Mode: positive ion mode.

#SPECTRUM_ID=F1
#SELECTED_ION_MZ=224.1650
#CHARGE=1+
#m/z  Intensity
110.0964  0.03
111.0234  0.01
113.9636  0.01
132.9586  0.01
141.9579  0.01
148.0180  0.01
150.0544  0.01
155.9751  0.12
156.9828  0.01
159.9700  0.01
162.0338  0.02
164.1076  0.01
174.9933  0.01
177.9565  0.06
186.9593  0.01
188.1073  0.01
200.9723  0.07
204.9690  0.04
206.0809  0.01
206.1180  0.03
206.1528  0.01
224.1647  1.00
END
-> By mass alone: 164.1076 C10H14NO+, 110.0964 C7H12N+. Formula: undetermined. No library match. Elutes at 43 s.

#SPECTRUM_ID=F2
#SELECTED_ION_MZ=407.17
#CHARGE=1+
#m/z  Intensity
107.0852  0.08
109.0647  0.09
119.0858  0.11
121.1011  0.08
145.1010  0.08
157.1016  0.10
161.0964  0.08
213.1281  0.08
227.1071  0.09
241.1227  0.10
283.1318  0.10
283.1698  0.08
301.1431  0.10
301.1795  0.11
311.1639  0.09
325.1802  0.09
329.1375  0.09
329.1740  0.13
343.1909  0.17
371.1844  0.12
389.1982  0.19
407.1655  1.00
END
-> By mass alone: 121.1011 C9H13+, 119.0858 C9H11+, 109.0647 C7H9O+, 107.0852 C8H11+. Formula: undetermined. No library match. Elutes at 465 s.

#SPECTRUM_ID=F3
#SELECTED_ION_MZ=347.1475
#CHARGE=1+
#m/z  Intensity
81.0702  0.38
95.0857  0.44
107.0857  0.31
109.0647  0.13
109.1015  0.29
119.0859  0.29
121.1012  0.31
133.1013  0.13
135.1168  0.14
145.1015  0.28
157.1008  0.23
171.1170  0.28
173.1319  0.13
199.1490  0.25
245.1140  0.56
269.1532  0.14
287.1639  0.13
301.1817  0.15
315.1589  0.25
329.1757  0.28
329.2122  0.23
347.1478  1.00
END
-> By mass alone: 171.1170 C13H15+, 135.1168 C10H15+, 133.1013 C10H13+, 121.1012 C9H13+, 119.0859 C9H11+, 109.1015 C8H13+, 109.0647 C7H9O+, 107.0857 C8H11+, 95.0857 C7H11+, 81.0702 C6H9+. Formula: undetermined. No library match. Elutes at 599 s.

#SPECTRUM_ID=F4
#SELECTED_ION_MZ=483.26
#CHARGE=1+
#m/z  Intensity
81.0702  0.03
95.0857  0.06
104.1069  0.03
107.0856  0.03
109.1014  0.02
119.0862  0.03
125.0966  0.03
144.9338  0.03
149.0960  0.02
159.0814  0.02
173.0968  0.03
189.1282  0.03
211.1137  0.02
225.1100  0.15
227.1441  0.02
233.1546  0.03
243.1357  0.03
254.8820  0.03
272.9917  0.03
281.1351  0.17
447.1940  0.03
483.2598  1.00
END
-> By mass alone: 149.0960 C10H13O+, 125.0966 C8H13O+, 119.0862 C9H11+, 109.1014 C8H13+, 107.0856 C8H11+, 104.1069 C5H14NO+, 95.0857 C7H11+, 81.0702 C6H9+. Formula: undetermined. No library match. Elutes at 601 s.

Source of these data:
Source given for the study: environmental samples
Mass spectrometer: Q Exactive
Latitude and longitude as deposited: 34.85 N, 121.52 W
Method: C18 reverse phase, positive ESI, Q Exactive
Extract: PPL solid-phase extraction, methanol elution
Material: seawater dissolved organic matter
Study: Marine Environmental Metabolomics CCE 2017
